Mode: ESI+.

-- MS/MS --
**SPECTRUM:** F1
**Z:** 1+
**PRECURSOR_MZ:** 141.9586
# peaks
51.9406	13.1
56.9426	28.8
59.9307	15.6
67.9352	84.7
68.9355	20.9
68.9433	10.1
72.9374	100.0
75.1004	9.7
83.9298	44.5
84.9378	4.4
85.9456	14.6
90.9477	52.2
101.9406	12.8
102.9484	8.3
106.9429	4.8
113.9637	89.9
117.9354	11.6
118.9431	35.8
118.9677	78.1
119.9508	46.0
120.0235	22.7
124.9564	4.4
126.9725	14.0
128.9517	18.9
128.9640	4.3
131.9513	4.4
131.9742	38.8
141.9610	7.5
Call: Likely inorganic or metal-containing ion. (p = 0.80). Retention 3 s.

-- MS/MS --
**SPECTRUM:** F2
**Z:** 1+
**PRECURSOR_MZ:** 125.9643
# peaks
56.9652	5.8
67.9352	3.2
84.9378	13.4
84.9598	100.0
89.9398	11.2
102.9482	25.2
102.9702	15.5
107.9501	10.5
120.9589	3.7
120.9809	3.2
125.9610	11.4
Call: Likely inorganic or metal-containing ion. (p = 0.80). Retention 4 s.

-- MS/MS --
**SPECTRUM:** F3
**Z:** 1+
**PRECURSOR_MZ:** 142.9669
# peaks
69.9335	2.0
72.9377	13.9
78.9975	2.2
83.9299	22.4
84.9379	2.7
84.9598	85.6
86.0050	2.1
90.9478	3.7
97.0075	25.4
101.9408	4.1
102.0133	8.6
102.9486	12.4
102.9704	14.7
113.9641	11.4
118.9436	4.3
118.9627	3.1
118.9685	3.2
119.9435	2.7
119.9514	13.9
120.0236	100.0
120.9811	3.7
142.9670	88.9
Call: Likely inorganic or metal-containing ion. (p = 0.80). Retention 4 s.

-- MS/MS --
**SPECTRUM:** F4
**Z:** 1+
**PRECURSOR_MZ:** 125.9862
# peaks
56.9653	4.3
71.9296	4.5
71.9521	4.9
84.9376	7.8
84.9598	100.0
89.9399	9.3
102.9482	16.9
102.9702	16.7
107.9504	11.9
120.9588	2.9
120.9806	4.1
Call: Likely inorganic or metal-containing ion. (p = 0.80). Retention 5 s.

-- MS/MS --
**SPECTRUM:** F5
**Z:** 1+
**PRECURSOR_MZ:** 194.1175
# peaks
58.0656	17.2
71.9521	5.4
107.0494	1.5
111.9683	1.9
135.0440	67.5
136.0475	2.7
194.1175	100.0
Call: Tentatively (4-carboxyphenyl)methyl-trimethylazanium, C[N+](C)(C)Cc1ccc(C(=O)O)cc1 (C11H16NO2, [M]+). (p = 0.58). Retention 5 s.
Candidates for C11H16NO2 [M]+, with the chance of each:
(4-carboxyphenyl)methyl-trimethylazanium, C[N+](C)(C)Cc1ccc(C(=O)O)cc1, p=0.58
(3-carboxyphenyl)methyl-trimethylazanium, C[N+](C)(C)Cc1cccc(C(=O)O)c1, p=0.06
other, p=0.36
Peak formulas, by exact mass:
58.0656 = C3H8N+ (loss of C8H8O2)
135.0440 = C8H7O2+ (loss of C3H9N)
194.1175 = C11H16NO2+ (precursor)

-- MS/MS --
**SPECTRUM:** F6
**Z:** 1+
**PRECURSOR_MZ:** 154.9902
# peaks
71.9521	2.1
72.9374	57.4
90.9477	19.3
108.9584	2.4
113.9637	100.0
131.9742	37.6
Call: Likely inorganic or metal-containing ion. (p = 0.80). Retention 6 s.

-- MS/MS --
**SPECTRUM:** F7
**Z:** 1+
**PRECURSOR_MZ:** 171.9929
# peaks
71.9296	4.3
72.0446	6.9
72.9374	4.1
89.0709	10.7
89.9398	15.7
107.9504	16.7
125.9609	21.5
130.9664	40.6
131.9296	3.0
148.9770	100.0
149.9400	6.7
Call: Likely inorganic or metal-containing ion. (p = 0.80). Retention 9 s.

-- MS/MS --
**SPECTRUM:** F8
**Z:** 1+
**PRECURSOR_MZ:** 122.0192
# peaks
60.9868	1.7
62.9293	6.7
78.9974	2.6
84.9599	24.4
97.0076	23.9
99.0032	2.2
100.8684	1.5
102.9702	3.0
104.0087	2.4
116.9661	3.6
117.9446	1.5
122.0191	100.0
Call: Likely magnesium adduct ion: MgC3H7O2Na+. A better scan would help confirm this. (p = 0.71). Retention 11 s.

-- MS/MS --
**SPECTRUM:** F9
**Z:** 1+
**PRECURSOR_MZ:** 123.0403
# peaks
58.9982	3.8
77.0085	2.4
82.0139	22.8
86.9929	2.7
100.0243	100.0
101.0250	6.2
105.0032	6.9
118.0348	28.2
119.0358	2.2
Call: Likely magnesium adduct ion: MgC4H7N2O+. (p = 0.89). Retention 13 s.

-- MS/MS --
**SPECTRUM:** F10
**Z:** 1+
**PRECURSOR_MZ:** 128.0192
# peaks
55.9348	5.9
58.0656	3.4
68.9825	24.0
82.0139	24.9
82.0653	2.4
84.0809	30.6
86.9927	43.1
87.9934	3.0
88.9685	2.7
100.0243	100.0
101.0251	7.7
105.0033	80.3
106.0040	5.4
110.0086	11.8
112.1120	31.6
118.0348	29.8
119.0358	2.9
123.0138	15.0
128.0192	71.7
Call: Likely magnesium adduct ion: MgC3H6NO3+. (p = 0.86). Retention 13 s.

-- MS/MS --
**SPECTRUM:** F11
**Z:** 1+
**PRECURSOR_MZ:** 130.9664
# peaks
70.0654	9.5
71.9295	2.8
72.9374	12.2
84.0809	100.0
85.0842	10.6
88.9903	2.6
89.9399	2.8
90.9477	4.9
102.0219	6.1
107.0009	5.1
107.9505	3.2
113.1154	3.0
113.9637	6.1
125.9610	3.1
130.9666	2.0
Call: Likely iron adduct ion: FeC2H5NO2+. (p = 0.97). Retention 13 s.

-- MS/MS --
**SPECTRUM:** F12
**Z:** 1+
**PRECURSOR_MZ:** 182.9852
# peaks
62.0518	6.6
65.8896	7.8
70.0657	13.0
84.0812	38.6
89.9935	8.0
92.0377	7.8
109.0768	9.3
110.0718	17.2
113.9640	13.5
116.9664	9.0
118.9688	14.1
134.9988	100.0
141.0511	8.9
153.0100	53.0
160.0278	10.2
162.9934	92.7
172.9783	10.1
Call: Likely inorganic or metal-containing ion. A better scan would help confirm this. (p = 0.78). Retention 13 s.

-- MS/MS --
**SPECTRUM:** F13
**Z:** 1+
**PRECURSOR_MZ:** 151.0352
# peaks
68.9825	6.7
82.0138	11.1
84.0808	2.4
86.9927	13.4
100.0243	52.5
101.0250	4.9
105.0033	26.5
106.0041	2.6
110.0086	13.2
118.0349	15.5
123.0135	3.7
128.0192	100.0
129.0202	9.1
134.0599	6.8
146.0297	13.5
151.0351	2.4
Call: Likely magnesium adduct ion: MgC5H7N2O2+. (p = 0.79). Retention 14 s.

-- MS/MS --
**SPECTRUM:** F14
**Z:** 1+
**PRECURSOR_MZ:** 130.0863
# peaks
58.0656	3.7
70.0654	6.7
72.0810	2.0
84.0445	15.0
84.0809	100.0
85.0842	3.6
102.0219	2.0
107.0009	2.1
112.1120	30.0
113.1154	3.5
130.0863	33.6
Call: Tentatively Pipecolic acid, O=C(O)C1CCCCN1 (C6H11NO2, [M+H]+). Class: Carboxylic acids and derivatives. (p = 0.61). Retention 14 s.
Candidates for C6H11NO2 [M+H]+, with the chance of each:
Pipecolic acid, O=C(O)C1CCCCN1, p=0.61
other, p=0.39
Peak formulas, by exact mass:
70.0654 = C4H8N+ (loss of C2H4O2)
84.0445 = C4H6NO+ (loss of C2H6O)
84.0809 = C5H10N+ (loss of CH2O2)
130.0863 = C6H12NO2+ (precursor)

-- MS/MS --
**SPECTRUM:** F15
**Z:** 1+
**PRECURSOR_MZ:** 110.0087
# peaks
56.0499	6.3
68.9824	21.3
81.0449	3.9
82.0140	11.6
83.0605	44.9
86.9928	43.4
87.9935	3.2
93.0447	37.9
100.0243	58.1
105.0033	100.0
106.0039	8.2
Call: Likely magnesium adduct ion: MgC3H4NO2+. (p = 0.96). Retention 14 s.

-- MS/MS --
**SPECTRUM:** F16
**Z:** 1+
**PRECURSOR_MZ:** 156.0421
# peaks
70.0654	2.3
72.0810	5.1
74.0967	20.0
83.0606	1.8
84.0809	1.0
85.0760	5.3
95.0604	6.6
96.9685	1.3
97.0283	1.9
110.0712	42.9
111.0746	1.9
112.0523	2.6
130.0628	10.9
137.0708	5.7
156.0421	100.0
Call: Likely inorganic or metal-containing ion. A better scan would help confirm this. (p = 0.78). Retention 15 s.

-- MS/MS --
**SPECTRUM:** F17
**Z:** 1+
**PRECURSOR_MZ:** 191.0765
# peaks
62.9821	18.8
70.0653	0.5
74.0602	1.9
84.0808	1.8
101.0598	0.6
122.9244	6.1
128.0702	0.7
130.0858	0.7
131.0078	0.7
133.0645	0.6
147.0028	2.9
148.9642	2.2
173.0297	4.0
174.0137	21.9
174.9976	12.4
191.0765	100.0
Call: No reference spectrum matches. No confident formula. Retention 15 s.

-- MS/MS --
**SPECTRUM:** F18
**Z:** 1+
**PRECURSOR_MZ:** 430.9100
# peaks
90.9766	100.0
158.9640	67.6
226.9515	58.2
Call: Likely inorganic or metal-containing ion. (p = 0.80). Retention 16 s.

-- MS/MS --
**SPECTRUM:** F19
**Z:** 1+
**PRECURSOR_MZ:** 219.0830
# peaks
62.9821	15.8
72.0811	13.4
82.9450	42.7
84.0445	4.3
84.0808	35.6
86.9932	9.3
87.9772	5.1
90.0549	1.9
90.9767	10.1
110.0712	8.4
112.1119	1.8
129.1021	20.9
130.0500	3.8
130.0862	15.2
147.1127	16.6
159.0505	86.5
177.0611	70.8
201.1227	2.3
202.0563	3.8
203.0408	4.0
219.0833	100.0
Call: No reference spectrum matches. No confident formula. Retention 18 s.

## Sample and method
Species: Rattus norvegicus
MS platform: Q Exactive
Study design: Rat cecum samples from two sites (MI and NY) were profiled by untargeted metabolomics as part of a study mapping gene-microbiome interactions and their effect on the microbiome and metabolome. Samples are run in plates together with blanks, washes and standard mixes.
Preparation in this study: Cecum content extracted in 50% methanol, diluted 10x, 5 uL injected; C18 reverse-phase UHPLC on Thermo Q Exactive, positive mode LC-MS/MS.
Sample: extract: 50% MeOH; method: C18 reverse phase, positive mode, Q Exactive; setting: site NY; material: cecum
Data set: CMI - SEED - Cecum Metabolomics
MassIVE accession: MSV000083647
